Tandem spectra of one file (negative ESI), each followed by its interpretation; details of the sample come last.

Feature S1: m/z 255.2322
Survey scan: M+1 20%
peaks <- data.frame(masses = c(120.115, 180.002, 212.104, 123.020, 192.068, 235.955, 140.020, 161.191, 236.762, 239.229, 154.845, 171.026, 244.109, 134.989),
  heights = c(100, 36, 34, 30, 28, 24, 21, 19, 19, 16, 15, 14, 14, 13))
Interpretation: Formula: undetermined. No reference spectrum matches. It comes off at 431 s. Collision energy 40.

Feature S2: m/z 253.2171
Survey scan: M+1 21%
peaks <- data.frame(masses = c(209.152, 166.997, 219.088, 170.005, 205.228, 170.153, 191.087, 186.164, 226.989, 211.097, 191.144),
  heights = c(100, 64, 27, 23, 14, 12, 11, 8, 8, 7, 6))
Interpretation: Best ion formula, uncertain: C16H29O2-. This scan alone may not settle the call. Much of the strong signal is not assigned to this ion. It comes off at 361 s. Collision energy 20.

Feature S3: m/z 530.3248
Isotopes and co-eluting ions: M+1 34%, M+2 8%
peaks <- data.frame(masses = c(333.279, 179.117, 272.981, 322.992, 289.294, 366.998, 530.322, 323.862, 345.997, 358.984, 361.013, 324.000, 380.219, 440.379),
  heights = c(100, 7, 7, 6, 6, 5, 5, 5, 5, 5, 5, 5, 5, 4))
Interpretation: A weak lead: LPE 22:3, C27H50NO7P, [M-H]-. It comes off at 349 s. Collision energy 20.

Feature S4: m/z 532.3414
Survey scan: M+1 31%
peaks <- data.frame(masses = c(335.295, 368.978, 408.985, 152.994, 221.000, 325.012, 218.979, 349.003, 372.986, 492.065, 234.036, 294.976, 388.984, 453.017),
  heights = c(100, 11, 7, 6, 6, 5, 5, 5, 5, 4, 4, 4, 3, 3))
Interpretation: Fragment formulas: 335.295 C22H39O2-, 221.000 C10H6O4P-. A weak lead: LPE 22:2, C27H52NO7P, [M-H]-. It comes off at 395 s. Collision energy 20.

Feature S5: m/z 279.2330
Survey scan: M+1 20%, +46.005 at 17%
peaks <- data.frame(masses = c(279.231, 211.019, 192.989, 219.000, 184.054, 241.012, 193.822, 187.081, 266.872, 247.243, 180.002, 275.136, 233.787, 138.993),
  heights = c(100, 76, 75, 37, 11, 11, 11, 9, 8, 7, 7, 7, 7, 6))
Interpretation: Best ion formula, uncertain: C18H31O2-. Much of the strong signal is not assigned to this ion. It comes off at 381 s. Collision energy 20.

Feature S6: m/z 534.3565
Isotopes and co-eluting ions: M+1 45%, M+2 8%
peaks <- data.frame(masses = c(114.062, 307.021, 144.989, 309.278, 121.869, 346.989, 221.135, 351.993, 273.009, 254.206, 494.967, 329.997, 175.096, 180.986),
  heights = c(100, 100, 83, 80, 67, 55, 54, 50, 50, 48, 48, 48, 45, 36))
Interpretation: Best ion formula, uncertain: C27H53NO7P-. This ion alone may not settle the call. Much of the strong signal is not assigned to this ion. It comes off at 384 s. Collision energy 20.

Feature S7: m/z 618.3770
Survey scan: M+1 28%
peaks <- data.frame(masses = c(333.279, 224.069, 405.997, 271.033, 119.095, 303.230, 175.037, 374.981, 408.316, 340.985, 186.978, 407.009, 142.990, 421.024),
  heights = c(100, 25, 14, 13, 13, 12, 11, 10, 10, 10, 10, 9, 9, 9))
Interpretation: A weak lead: LPC 22:3, C30H56NO7P, [M+HCOO]-. It comes off at 351 s. Collision energy 40.

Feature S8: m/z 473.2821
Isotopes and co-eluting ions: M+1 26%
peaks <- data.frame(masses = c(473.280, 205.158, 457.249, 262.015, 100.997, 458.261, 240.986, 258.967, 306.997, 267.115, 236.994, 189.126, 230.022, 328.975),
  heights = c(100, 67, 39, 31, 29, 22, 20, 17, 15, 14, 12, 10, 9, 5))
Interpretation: Best ion formula, uncertain: C28H42O4P-. Much of the strong signal is not assigned to this ion. It comes off at 353 s. Collision energy 40.

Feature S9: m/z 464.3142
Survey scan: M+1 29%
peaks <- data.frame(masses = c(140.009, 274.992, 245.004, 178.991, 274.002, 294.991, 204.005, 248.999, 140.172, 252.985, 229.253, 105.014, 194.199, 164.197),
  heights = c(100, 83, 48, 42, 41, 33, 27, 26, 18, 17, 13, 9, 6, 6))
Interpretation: Best ion formula, uncertain: C23H47NO6P-. Much of the strong signal is not assigned to this ion. It comes off at 410 s. Collision energy 40.

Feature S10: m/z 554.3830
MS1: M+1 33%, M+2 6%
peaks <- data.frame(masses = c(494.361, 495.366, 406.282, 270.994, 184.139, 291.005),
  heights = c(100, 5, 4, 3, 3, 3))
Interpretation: Precursor loses C2H4O2 to 494.361. A weak lead: LPC O-18:0, C26H56NO6P, [M+HCOO]-. It comes off at 408 s. Collision energy 20.

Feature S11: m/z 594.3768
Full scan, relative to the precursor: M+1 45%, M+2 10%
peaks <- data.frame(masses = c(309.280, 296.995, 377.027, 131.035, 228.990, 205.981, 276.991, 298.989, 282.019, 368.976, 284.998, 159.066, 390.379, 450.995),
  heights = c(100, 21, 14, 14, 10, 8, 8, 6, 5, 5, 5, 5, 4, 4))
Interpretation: Assigned ions: 309.280 C20H37O2-, 131.035 C5H7O4-. Likely the lipid LPC 20:1 (C28H56NO7P, [M+HCOO]-). It comes off at 364 s. Collision energy 40.

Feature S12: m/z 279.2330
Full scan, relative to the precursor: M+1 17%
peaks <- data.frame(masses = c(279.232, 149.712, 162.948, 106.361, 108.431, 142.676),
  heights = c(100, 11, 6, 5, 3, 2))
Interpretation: Best ion formula, uncertain: C18H31O2-. This scan alone may not settle the call. It comes off at 406 s. Collision energy 20.

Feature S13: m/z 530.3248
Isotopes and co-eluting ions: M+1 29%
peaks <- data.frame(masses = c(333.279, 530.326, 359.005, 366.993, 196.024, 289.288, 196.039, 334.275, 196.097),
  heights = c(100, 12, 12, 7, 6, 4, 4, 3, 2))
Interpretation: A weak lead: LPE 22:3, C27H50NO7P, [M-H]-. It comes off at 374 s. Collision energy 20.

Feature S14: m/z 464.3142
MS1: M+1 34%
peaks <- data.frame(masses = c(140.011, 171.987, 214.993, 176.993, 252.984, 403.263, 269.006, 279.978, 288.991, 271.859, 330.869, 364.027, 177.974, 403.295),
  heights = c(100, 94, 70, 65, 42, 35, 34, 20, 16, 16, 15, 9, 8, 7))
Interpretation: Best ion formula, uncertain: C23H47NO6P-. Much of the strong signal is not assigned to this ion. It comes off at 369 s. Collision energy 40.

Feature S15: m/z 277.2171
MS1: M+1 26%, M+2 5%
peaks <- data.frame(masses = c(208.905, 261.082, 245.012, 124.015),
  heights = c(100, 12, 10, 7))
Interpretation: Best ion formula, uncertain: C18H29O2-. Much of the strong signal is not assigned to this ion. It comes off at 348 s. Collision energy 20.

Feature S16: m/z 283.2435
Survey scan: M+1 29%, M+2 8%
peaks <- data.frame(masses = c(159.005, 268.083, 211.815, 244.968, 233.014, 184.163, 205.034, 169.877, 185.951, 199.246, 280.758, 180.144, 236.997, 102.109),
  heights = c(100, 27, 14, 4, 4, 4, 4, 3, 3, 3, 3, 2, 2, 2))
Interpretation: Best ion formula, uncertain: C21H31-. Possibly formed in the source. It comes off at 349 s. Collision energy 20.

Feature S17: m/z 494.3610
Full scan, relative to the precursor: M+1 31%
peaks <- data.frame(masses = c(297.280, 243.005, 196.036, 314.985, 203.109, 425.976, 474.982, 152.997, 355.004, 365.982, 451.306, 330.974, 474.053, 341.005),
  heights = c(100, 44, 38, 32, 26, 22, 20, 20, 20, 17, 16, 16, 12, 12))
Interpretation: Ion formula C25H53NO6P-; adduct and structure open. This ion alone may not settle the call. It comes off at 423 s. Collision energy 20.

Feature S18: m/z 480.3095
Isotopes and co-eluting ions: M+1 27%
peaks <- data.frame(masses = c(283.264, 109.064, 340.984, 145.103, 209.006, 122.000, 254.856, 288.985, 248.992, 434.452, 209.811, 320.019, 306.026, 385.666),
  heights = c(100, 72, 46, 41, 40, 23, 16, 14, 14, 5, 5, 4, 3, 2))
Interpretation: A weak lead: LPE 18:0, C23H48NO7P, [M-H]-. It comes off at 362 s. Collision energy 40.

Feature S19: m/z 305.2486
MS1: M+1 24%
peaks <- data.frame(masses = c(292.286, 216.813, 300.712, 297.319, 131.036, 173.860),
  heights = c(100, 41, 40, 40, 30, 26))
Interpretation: Best ion formula, uncertain: C20H33O2-. Much of the strong signal is not assigned to this ion. It comes off at 409 s. Collision energy 40.

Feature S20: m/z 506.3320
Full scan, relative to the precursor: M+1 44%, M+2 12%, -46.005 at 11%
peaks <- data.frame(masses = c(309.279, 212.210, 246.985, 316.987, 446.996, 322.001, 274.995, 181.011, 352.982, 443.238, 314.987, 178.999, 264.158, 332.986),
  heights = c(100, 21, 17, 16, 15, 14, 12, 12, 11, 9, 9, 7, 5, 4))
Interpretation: Formula candidates: C29H48NO4S- (35% of fragment height). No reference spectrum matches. It comes off at 422 s. Collision energy 20.

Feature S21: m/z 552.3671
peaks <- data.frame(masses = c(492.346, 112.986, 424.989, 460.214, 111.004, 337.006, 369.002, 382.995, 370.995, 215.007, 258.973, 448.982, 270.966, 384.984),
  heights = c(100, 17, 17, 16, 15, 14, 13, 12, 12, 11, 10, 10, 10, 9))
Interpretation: Ion formula C27H55NO8P-; adduct and structure open. The spectrum may be mixed. It comes off at 398 s. Collision energy 20.

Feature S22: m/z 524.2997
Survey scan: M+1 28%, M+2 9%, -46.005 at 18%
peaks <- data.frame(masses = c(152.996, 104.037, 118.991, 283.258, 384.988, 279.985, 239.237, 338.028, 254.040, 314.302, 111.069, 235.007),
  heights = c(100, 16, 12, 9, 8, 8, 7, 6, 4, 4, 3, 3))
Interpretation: Ion formula C24H47NO9P-; adduct and structure open. Class: Glycerophospholipids. This scan alone may not settle the call. It comes off at 359 s. Collision energy 40.

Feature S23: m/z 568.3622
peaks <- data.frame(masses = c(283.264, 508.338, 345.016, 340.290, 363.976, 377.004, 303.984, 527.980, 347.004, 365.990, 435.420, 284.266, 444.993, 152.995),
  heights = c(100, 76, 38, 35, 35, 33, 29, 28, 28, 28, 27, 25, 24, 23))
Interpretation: Precursor loses C2H4O2 to 508.338. Ion formula C27H55NO9P-; adduct and structure open. Much of the strong signal is not assigned to this ion. The spectrum may be mixed. It comes off at 413 s. Collision energy 20.

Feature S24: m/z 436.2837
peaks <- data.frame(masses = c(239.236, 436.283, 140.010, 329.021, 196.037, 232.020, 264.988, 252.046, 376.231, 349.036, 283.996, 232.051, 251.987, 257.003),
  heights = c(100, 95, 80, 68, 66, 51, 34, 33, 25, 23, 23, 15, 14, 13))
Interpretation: Best ion formula, uncertain: C21H43NO6P-. Much of the strong signal is not assigned to this ion. It comes off at 367 s. Collision energy 20.

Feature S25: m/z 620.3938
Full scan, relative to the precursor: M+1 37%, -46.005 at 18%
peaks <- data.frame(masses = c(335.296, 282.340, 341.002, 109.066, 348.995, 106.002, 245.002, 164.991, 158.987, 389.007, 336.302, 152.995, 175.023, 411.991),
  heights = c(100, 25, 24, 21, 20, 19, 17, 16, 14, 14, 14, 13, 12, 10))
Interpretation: Best ion formula, uncertain: C31H59NO9P-. Class: Glycerophospholipids. It comes off at 394 s. Collision energy 40.

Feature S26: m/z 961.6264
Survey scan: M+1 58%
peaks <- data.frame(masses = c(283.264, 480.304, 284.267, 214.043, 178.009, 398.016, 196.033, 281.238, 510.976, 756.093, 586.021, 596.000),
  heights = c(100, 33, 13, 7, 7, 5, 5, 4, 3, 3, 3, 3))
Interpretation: Likely the lipid LPE 18:0 (C23H48NO7P, [2M-H]-). This ion alone may not settle the call. It comes off at 384 s. Collision energy 40.

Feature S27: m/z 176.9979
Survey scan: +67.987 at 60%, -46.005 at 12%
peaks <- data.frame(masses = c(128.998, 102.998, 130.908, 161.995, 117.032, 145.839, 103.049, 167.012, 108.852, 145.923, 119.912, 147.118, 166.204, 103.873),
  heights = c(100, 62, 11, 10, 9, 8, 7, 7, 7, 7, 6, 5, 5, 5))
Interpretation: Precursor loses C2H2O3 to 102.998. Formula: undetermined. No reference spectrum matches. It comes off at 427 s. Collision energy 20.

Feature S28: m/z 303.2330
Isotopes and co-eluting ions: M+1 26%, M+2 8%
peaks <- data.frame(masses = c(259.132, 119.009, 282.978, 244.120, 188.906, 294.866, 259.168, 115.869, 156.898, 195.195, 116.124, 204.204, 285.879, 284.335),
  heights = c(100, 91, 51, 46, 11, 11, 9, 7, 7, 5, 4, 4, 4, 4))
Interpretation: Best ion formula, uncertain: C20H31O2-. This scan alone may not settle the call. Much of the strong signal is not assigned to this ion. It comes off at 363 s. Collision energy 20.

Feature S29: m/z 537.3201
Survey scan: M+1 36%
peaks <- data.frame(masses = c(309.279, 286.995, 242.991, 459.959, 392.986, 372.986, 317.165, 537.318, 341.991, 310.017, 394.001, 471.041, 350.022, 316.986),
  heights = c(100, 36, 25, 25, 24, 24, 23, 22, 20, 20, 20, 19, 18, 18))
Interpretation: Formula candidates: C26H50O9P- (30% of fragment height). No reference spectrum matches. It comes off at 365 s. Collision energy 20.

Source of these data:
Mass spectrometer: Agilent 6560 Ion Mobility
Run type: pooled QC
Method: negative mode, DDA, reversed phase lipidomics
Sample metadata: material: Kidney; chromatography: Reversed phase; Thermo Hypersil GOLD aQ (100 x 2.1mm,1.9um)
Title: Hypertonic stress promotes intracellular lipid accumulation via glutamine anaplerosis
